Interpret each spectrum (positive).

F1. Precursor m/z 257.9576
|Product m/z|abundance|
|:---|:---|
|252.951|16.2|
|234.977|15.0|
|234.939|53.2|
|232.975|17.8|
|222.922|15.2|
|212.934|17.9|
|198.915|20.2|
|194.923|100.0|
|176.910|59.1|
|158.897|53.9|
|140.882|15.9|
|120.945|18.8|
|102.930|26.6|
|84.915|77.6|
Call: Likely inorganic or metal-containing ion. RT = 14 s

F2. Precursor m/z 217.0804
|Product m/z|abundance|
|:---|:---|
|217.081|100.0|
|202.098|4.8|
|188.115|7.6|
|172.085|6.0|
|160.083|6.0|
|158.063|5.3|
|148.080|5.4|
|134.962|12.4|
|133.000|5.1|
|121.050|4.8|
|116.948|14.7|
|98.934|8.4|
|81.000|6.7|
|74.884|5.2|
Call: By mass alone: 121.050 C4H9O4+. No confident formula. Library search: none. RT = 17 s

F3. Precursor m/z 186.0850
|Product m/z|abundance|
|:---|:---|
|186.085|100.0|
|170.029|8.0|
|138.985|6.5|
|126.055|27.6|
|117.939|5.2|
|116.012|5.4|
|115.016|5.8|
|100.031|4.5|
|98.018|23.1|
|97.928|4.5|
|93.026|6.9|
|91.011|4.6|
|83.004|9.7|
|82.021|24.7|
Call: No confident formula. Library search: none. RT = 57 s

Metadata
Source: Pseudo-nitzschia multistriata
Acquired on: impact HD
Study design: and exo-metabolomes of different Pseudo-nitzschia multistriata diatom strains were profiled by LC-MS/MS. Cell pellets (endometabolome) and culture medium extracts (exometabolome) from many strains were analysed, together with medium blanks and QC runs.
Preparation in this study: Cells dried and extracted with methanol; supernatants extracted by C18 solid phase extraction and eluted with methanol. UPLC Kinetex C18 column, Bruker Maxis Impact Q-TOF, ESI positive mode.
Sample: extract: methanol; C18 solid phase extraction; material: culture supernatant (exometabolome)
Project: Pseudo-nitzschia multistriata
Keywords: Pseudo-nitzschia, Natural Products, Endometabolome, Exometabolome
